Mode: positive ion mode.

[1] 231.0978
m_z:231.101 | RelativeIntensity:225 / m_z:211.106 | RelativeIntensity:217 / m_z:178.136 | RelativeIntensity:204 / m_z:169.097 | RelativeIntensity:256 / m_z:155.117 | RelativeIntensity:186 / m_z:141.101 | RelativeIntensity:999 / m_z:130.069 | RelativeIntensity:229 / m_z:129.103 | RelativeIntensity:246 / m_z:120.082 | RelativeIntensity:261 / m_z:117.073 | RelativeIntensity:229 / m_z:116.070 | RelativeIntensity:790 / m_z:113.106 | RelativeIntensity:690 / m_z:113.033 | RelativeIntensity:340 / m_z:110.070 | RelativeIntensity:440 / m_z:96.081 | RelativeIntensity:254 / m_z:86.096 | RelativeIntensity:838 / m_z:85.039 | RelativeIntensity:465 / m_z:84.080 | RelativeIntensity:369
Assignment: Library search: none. Candidate ion formulas, none certain: C9H15N2O5+ (score 0.51, explains 71%). The first would be C9H14N2O5 as [M+H]+. Under C9H15N2O5+: fragment formulas: 169.097 C8H13N2O2+, 141.101 C7H13N2O+, 129.103 C6H13N2O+, 120.082 C8H10N+, 116.070 C5H10NO2+, 113.106 C6H13N2+, 113.033 C4H5N2O2+, 96.081 C6H10N+, 86.096 C5H12N+, 85.039 C3H5N2O+, 84.080 C5H10N+. Losses from the precursor: C6H10O4 to 85.039. Elutes at 135 s.

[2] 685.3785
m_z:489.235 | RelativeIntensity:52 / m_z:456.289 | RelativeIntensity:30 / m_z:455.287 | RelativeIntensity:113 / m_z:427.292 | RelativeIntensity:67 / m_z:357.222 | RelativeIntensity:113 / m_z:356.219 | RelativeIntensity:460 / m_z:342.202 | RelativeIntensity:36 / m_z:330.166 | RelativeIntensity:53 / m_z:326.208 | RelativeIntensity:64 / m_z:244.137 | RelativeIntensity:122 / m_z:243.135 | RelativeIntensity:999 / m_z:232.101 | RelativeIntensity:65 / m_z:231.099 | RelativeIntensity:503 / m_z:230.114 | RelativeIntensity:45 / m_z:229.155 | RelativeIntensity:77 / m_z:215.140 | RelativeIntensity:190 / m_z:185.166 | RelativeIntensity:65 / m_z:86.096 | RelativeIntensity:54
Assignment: C31H53N6O11+; most likely C31H52N6O11 as [M+H]+. No structure assigned. Estimated probability 0.81. Elutes at 204 s.
Peak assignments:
- 230.114 C9H16N3O4+
- 229.155 C11H21N2O3+
- 215.140 C10H19N2O3+
- 185.166 C10H21N2O+
- 86.096 C5H12N+

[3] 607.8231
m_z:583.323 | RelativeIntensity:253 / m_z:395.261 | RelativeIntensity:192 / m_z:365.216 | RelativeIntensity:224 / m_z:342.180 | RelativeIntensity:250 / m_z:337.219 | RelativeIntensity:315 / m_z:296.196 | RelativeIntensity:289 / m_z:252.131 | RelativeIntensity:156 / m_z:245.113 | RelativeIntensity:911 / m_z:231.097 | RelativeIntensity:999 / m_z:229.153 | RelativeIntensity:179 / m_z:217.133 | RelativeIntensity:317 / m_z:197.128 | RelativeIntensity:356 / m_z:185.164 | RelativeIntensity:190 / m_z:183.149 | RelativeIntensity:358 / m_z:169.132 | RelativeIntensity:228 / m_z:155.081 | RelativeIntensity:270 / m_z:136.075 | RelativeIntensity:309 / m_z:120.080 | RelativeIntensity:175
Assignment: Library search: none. Formula: undetermined. Elutes at 250 s.

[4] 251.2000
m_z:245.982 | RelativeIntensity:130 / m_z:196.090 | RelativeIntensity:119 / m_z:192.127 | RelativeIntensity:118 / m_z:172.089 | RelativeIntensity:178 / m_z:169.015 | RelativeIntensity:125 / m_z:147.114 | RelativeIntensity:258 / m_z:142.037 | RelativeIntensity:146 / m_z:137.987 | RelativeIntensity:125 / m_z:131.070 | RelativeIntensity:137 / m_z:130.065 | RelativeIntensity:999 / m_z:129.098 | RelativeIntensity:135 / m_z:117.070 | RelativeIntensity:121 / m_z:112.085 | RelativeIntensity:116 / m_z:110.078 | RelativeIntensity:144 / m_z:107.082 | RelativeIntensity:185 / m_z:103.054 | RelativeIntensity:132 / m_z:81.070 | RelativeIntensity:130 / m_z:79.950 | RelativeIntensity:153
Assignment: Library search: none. Formula: undetermined. Losses from the precursor: C3H9N to 192.127. Elutes at 305 s.

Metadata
Source given for the study: environmental samples
MS platform: maXis
Study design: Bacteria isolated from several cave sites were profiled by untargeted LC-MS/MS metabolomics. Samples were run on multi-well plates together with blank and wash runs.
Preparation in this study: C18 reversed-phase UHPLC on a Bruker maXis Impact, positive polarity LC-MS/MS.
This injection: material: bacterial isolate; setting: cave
Dataset: Cave Bacteria Metabolic Profiling
Tags: Cave Bacteria
